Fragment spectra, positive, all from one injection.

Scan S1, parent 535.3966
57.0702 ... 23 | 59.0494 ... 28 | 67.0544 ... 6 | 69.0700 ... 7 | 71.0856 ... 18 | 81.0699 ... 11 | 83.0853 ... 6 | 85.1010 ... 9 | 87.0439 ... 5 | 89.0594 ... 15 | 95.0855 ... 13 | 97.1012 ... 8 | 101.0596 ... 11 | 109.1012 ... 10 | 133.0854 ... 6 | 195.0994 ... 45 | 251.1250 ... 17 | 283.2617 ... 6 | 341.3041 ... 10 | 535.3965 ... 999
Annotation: Tentative composition C30H56NaO6+. This ion alone may not settle the call. Estimated probability 0.64. Eluted at 9.6 min.

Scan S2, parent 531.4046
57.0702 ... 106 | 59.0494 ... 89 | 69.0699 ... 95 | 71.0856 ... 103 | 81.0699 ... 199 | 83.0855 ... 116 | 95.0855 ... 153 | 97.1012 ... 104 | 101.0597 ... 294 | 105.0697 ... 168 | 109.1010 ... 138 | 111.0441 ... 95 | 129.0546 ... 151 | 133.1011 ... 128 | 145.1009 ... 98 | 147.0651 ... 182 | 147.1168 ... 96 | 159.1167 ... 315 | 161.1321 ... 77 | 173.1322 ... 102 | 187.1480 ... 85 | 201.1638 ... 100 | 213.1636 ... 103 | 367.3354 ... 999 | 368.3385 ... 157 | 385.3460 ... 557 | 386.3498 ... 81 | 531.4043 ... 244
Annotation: Neutral losses: C6H10O4 to 385.3460. Likely formula C33H54O5 ([M+H]+, ion C33H55O5+). Class: Steroids and steroid derivatives. Estimated probability 0.84. Eluted at 9.6 min.
Possible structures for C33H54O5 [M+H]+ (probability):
- CC(C)CCCC(C)C1CCC2C3CC4OC45CC(OC(=O)CCCCC(=O)O)CCC5(C)C3CCC12C (in silico), p=0.13
- CC(C)CCCC(C)C1CCC2C3C(O)C=C4CC(OC5C=CC(O)C(CO)O5)CCC4(C)C3CCC12C, p=0.05
- other, p=0.82

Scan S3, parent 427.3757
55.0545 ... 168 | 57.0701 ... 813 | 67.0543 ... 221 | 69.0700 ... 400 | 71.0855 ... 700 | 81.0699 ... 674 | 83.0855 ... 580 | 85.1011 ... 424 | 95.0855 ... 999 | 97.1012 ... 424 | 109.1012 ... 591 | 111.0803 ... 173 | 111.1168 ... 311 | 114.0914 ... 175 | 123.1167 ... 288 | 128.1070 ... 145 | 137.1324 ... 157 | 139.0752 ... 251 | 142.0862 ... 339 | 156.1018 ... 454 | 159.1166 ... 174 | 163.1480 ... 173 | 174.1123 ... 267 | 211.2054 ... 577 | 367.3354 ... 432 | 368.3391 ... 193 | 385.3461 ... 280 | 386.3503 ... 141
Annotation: Fragments with one fitting formula: 95.0855 C7H11+, 71.0855 C5H11+, 57.0701 C4H9+. No formula scored well. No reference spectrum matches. Eluted at 9.6 min.

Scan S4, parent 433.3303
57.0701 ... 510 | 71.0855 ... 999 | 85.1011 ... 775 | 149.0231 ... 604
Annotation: Likely formula C27H44O4 ([M+H]+, ion C27H45O4+). Class: Benzene and substituted derivatives. Estimated probability 0.92. Eluted at 9.7 min.
Possible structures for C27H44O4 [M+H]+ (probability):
- CC(C)CCCCCCCOC(=O)c1ccccc1C(=O)OCCCCCCC(C)C, p=0.14
- 2-O-decyl 1-O-nonyl benzene-1,2-dicarboxylate, CCCCCCCCCCOC(=O)c1ccccc1C(=O)OCCCCCCCCC, p=0.09
- other, p=0.77

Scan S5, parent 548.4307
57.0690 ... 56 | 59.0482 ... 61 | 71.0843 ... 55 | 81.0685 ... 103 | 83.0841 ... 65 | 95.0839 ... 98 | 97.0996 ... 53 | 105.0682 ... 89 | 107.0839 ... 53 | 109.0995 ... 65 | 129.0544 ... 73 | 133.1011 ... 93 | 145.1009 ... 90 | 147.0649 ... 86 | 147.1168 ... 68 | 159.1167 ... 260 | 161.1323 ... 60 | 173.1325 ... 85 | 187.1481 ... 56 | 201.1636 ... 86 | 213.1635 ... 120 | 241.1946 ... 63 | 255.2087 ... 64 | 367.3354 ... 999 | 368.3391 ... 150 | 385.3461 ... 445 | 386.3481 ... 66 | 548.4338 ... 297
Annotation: Tentative composition C33H58NO5+. Class: Steroids and steroid derivatives. Estimated probability 0.84. Eluted at 9.7 min.

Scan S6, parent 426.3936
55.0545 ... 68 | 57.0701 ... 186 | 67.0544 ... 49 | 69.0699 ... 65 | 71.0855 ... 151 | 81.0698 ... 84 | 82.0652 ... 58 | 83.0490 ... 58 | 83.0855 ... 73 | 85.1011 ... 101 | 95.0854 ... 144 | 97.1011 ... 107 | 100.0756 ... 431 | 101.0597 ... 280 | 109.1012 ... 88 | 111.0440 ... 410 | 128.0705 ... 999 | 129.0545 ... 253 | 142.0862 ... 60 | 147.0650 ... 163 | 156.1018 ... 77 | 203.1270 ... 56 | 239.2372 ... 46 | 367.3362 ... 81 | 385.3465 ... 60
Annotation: Tentative composition C26H52NO3+. Estimated probability 0.87. Eluted at 9.8 min.

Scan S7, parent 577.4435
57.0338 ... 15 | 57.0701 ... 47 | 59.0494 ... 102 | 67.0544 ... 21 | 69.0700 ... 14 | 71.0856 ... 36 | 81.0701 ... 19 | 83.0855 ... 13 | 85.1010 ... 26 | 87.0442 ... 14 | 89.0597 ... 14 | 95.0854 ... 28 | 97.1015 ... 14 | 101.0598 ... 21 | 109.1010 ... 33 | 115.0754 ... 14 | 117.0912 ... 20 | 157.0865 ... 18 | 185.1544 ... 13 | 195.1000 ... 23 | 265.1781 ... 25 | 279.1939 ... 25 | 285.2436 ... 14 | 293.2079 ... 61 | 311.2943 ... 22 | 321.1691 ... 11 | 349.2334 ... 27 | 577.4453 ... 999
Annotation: Tentative composition C33H62NaO6+. Estimated probability 0.52. Eluted at 9.8 min.

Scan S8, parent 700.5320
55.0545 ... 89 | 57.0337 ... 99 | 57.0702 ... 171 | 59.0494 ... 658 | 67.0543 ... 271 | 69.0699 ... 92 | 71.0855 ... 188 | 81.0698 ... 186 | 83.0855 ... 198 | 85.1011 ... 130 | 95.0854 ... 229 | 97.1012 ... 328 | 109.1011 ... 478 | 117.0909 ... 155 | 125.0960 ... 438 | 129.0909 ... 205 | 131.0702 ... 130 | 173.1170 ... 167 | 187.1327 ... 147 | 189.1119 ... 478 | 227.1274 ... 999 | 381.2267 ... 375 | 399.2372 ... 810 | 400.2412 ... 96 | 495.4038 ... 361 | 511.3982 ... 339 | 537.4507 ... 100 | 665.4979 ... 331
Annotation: Tentative composition C39H74NO9+. Eluted at 9.8 min.

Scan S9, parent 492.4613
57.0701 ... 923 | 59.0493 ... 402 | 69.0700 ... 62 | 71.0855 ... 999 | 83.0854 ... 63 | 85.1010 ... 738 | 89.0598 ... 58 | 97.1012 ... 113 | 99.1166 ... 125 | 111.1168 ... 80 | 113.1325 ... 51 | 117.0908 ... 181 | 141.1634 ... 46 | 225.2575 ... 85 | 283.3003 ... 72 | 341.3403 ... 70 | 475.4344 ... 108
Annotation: Neutral losses: NH3 to 475.4344. Fragments with one fitting formula: 85.1010 C6H13+, 71.0855 C5H11+, 57.0701 C4H9+. No formula scored well. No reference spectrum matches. Eluted at 10.0 min.

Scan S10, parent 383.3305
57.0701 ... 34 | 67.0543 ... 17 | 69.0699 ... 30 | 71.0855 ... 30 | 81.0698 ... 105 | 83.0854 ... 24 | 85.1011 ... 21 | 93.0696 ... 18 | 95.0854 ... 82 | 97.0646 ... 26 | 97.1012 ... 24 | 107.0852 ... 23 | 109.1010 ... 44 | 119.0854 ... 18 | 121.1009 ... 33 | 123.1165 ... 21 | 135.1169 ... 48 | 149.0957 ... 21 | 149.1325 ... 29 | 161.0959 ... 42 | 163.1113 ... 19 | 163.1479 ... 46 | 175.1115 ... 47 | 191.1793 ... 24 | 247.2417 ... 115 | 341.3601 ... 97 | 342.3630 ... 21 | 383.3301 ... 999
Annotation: Tentatively Cholest-4,6-Dien-3-One, CC(C)CCCC(C)C1CCC2C3C=CC4=CC(=O)CCC4(C)C3CCC12C (C27H42O, [M+H]+). Estimated probability 0.65. Eluted at 10.1 min.
Possible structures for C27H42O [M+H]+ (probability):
- Cholest-4,6-Dien-3-One, CC(C)CCCC(C)C1CCC2C3C=CC4=CC(=O)CCC4(C)C3CCC12C, p=0.65
- 3,5-cholestadien-7-one, CC(C)CCCC(C)C1CCC2C3C(=O)C=C4C=CCCC4(C)C3CCC12C, p=0.07
- other, p=0.28

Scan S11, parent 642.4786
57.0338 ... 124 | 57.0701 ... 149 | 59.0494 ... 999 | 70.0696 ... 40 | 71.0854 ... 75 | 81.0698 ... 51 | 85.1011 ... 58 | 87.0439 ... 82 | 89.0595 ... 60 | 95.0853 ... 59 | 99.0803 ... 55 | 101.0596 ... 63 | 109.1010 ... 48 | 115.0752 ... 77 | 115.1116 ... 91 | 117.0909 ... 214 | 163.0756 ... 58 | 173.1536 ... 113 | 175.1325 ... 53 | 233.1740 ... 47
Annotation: Likely formula C32H64O11 ([M+NH4]+, ion C32H68NO11+). Estimated probability 0.78. Eluted at 10.1 min.

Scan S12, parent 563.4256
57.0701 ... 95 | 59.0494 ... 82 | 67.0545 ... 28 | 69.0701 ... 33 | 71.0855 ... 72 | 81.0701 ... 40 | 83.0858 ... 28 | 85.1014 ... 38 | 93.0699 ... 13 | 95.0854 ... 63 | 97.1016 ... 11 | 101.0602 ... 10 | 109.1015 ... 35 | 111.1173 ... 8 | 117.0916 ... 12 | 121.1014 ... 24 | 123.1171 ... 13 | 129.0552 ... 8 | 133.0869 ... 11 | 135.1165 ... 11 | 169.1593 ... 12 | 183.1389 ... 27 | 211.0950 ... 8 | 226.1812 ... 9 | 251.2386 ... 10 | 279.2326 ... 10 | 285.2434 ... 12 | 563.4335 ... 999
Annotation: Fragments with one fitting formula: 71.0855 C5H11+, 59.0494 C3H7O+, 57.0701 C4H9+. Formula candidates: C41H55O+ (score 0.35, explains 82%). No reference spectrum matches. Eluted at 10.1 min.

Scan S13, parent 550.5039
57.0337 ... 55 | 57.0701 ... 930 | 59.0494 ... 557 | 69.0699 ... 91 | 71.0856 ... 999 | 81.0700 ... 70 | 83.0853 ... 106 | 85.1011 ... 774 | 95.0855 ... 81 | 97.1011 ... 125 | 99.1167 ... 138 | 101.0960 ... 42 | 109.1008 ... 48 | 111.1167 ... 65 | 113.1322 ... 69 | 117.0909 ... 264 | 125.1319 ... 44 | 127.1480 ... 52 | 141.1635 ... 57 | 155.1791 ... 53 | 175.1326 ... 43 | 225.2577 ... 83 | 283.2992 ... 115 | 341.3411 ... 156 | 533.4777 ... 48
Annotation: Fragments with one fitting formula: 85.1011 C6H13+, 71.0856 C5H11+, 57.0701 C4H9+. No formula scored well. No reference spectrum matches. Eluted at 10.2 min.

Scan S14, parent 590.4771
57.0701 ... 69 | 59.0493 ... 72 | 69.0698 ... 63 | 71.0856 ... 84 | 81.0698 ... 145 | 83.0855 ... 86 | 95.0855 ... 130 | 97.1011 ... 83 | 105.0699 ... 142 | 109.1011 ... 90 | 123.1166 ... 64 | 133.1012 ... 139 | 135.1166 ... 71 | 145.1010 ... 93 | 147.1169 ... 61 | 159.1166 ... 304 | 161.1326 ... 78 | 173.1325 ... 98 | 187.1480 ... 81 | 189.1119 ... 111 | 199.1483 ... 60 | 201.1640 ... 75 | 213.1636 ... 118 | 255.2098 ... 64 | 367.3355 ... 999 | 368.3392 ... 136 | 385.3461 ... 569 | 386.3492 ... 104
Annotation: Fragments with one fitting formula: 159.1166 C12H15+, 105.0699 C8H9+, 81.0698 C6H9+. Formula candidates: C36H64NO5+ (score 0.86, explains 91%). If right, neutral C36H60O5, [M+NH4]+. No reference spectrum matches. Eluted at 10.3 min.

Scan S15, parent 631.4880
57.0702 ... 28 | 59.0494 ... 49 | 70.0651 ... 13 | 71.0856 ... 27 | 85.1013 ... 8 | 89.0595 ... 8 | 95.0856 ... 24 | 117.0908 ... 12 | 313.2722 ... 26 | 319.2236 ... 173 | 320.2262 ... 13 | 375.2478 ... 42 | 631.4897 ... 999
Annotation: Tentative composition C37H68NaO6+. Eluted at 10.6 min.

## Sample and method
Source given for the study: built environment
Acquired on: Q Exactive
Study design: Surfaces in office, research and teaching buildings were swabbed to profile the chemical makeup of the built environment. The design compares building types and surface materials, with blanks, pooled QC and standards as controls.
Extract: 50% ethanol
Setting: office building
Method: C18 positive ESI Q Exactive Plus
Surface location: stair_handrail
Material: metal surface swab
Dataset: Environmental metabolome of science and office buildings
